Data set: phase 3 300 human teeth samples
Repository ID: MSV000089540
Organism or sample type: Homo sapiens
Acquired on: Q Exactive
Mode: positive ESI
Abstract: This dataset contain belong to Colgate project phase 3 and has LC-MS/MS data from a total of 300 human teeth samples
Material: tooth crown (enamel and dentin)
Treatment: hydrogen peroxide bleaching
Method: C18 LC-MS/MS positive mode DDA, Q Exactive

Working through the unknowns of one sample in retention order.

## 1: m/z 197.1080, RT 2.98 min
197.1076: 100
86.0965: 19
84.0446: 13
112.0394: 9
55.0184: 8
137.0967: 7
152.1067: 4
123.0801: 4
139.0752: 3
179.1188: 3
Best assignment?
Ion formula probably C13H13N2+. This ion alone may not settle the call.

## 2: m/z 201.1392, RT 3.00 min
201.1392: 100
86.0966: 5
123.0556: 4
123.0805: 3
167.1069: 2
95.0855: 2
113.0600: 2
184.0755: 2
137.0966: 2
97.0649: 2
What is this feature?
Small ions: 95.0855 C7H11+. No confident formula. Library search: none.

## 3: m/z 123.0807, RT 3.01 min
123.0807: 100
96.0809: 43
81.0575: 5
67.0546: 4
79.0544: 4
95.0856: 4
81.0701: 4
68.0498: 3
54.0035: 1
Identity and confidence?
Likely formula C8H10O ([M+H]+, ion C8H11O+).

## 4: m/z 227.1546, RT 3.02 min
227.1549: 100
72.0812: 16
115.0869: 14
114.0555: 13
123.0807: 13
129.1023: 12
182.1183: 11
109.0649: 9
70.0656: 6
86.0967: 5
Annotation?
Ion formula probably C15H19N2+. This scan alone may not settle the call.

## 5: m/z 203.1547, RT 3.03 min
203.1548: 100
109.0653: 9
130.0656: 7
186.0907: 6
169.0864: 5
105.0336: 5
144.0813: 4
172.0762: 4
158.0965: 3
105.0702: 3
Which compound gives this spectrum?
Losses from the precursor: C2H7N to 158.0965, C3H9N to 144.0813. Ion formula probably C13H19N2+. This scan alone may not settle the call.

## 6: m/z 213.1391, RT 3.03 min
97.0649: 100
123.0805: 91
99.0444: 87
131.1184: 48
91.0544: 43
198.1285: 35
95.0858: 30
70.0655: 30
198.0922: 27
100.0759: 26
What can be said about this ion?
Small ions: 95.0858 C7H11+, 91.0544 C7H7+. No confident formula. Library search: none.

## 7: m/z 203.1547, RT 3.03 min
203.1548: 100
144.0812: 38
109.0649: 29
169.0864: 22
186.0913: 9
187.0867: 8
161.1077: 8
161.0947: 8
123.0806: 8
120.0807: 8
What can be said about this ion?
Losses from the precursor: C3H6 to 161.1077, C3H9N to 144.0812. Ion formula probably C13H19N2+.

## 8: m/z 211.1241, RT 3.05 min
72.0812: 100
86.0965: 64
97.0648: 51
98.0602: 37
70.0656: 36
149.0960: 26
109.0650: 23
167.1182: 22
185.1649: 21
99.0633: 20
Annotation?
Small ions: 86.0965 C5H12N+, 72.0812 C4H10N+. No confident formula. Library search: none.

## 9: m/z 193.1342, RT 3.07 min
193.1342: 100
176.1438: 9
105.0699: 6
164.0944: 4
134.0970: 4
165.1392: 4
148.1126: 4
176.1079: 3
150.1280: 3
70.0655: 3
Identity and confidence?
Losses from the precursor: NH3 to 176.1079, CO to 165.1392, HNCO to 150.1280, CH3NO to 148.1126. Ion formula probably C11H17N2O+. (p = 0.75)

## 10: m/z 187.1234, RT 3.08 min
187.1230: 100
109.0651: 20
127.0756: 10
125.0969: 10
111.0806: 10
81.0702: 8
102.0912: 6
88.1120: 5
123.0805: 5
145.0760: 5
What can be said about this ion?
Losses from the precursor: C3H6 to 145.0760. Ion formula probably C12H15N2+. This ion alone may not settle the call.

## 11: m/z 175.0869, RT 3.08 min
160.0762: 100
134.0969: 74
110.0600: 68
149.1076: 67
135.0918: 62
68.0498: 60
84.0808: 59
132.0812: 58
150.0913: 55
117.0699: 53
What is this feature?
Losses from the precursor: HNCO to 132.0812. Ion formula probably C10H11N2O+. (p = 0.86)

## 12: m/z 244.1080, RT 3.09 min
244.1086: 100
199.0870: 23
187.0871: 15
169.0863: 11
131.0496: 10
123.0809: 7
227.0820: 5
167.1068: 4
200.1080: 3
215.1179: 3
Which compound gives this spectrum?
Losses from the precursor: NH3 to 227.0820, CH3NO to 199.0870. Small ions: 123.0809 C8H11O+. No confident formula. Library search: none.

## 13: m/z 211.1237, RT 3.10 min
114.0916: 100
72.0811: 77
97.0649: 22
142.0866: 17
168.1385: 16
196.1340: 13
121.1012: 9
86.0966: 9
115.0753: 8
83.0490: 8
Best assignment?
Ion formula probably C14H15N2+. This scan alone may not settle the call. Much of the strong signal is not assigned to this ion.

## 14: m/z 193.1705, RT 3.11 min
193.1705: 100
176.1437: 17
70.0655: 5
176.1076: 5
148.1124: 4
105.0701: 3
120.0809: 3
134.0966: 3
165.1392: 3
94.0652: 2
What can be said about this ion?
Losses from the precursor: NH3 to 176.1437, C2H4 to 165.1392, C2H7N to 148.1124, C3H9N to 134.0966. Ion formula probably C12H21N2+. (p = 0.75)

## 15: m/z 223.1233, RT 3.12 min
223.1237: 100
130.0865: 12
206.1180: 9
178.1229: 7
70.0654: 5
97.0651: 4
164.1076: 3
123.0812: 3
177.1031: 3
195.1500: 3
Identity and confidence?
Small ions: 130.0865 C6H12NO2+, 70.0654 C4H8N+. No confident formula. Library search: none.
